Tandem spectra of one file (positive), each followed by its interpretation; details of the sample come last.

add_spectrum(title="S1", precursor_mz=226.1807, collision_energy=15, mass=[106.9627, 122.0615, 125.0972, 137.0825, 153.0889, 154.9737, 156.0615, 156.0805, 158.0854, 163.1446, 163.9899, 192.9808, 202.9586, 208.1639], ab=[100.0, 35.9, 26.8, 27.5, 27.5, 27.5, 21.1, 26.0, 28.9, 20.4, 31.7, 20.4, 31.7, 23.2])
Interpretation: Ion formula probably C13H24NO2+. A better scan would help confirm this. Some main peaks are unassigned, so the spectrum may be mixed. RT 14.4 min.

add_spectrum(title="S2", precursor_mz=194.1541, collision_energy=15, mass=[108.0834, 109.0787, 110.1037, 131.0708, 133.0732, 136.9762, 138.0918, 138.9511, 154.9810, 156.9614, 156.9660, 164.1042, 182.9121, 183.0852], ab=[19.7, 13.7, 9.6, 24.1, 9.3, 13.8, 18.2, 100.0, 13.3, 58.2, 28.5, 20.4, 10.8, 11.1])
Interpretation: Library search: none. Formula: undetermined. The spectrum may be mixed. RT 15.1 min.

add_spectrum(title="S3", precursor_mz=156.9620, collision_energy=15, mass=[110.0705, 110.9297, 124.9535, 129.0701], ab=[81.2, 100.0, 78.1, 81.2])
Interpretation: Ion formula probably C2H5O4S2+. A better scan would help confirm this. Some main peaks are unassigned, so the spectrum may be mixed. RT 14.5 min.

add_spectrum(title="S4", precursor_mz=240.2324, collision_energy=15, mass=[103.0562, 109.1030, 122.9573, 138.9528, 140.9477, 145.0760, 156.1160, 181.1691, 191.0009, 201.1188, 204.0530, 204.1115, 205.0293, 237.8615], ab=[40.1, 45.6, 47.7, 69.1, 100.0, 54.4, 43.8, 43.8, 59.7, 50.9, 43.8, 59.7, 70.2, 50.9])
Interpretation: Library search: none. Formula: undetermined. RT 15.0 min.

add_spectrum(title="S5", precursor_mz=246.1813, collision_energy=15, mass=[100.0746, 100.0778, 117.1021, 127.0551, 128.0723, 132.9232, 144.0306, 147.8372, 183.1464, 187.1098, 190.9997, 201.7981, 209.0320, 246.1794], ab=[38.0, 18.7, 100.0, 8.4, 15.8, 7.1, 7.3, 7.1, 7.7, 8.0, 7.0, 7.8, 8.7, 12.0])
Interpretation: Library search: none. Formula: undetermined. Small ions: 117.1021 C5H13N2O+. RT 14.6 min.

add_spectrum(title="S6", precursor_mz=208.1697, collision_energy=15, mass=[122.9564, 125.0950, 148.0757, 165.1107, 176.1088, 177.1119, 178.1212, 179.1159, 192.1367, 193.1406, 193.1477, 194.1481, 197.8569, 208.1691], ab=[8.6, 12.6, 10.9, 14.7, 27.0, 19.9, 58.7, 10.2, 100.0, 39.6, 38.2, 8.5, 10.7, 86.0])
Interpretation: Ion formula probably C13H22NO+. A better scan would help confirm this. RT 14.9 min.

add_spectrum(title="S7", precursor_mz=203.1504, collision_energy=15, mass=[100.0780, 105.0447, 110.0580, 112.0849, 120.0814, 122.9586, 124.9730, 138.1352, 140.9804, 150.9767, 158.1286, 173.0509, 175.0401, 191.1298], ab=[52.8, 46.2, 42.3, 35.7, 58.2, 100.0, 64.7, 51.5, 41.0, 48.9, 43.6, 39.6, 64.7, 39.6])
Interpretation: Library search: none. Formula: undetermined. RT 14.5 min.

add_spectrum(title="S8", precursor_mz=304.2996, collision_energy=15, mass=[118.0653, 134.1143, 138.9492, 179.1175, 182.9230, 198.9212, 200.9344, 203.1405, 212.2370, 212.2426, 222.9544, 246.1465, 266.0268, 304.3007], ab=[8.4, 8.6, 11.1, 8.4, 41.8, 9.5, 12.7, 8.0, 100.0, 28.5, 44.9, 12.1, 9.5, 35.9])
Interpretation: [M]+ of C21H38N; a weak lead is Benzododecinium, CCCCCCCCCCCC[N+](C)(C)Cc1ccccc1 or something close to it. Some main peaks are unassigned, so the spectrum may be mixed. RT 14.5 min.

add_spectrum(title="S9", precursor_mz=208.1695, collision_energy=15, mass=[140.9696, 156.0899, 162.0944, 163.0978, 164.1869, 165.1159, 176.1056, 177.1167, 178.1190, 178.1240, 179.1323, 192.1378, 193.1451, 208.1679], ab=[20.8, 6.1, 8.0, 8.6, 5.3, 5.8, 24.4, 7.8, 23.9, 23.2, 5.0, 100.0, 57.5, 54.5], ann=["", "", "", "", "", "", "", "", "", "C11H16NO+ (loss of C2H6)", "", "C12H18NO+ (loss of CH4)", "C12H19NO+•", "C13H22NO+ (precursor)"])
Interpretation: C13H22NO+; most likely C13H21NO as [M+H]+. No structure assigned. A better scan would help confirm this. RT 15.1 min.
Possible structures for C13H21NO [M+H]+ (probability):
CC(C)(C)c1cccc(C(C)(C)CO)n1 (in silico), p=0.04
2,6-ditert-butyl-1H-pyridin-4-one, CC(C)(C)c1cc(=O)cc(C(C)(C)C)[nH]1, p=0.03
3,6-ditert-butyl-1H-pyridin-2-one, CC(C)(C)c1ccc(C(C)(C)C)c(=O)[nH]1, p=0.03
not listed, p=0.90

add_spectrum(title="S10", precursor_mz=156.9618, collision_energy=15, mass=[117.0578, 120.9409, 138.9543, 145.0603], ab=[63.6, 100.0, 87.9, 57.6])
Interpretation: Ion formula probably C2H5O4S2+. RT 15.4 min.

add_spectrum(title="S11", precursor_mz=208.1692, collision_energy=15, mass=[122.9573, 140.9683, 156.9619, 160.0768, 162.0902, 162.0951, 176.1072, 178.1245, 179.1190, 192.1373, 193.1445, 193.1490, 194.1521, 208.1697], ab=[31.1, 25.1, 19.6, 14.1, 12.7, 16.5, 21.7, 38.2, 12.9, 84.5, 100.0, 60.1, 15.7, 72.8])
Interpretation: Ion formula probably C13H22NO+. Some main peaks are unassigned, so the spectrum may be mixed. RT 14.6 min.

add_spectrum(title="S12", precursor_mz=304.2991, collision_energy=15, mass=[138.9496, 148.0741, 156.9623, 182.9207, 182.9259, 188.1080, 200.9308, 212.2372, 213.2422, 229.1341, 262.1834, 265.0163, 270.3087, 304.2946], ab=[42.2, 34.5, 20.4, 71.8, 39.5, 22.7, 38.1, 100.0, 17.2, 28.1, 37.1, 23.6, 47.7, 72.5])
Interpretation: [M]+ of C21H38N; a weak lead is Benzododecinium, CCCCCCCCCCCC[N+](C)(C)Cc1ccccc1 or something close to it. Some main peaks are unassigned, so the spectrum may be mixed. RT 15.0 min.

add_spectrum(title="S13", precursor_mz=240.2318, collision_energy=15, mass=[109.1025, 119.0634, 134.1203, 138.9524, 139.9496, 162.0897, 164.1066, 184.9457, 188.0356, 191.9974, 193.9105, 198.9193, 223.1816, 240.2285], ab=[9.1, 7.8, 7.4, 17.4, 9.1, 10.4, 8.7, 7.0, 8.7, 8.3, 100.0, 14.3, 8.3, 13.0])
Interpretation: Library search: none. Formula: undetermined. Small ions: 109.1025 C8H13+. The spectrum may be mixed. RT 14.3 min.

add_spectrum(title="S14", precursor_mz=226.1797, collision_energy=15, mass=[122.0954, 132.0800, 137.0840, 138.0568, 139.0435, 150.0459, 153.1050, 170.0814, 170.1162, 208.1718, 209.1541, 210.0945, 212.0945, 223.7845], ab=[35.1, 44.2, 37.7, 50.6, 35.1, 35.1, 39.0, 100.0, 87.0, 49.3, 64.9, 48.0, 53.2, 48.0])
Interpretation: Ion formula C13H24NO2+; adduct and structure open. Some main peaks are unassigned, so the spectrum may be mixed. RT 15.0 min.

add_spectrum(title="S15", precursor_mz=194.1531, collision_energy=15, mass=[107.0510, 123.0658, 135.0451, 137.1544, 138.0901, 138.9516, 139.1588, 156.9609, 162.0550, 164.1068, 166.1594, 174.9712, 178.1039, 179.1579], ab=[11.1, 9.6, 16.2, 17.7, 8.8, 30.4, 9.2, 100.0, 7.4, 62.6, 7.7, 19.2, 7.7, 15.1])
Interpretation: Ion formula probably C12H20NO+. Some main peaks are unassigned, so the spectrum may be mixed. RT 15.4 min.

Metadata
Mass spectrometer: Waters SYNAPT G2-S
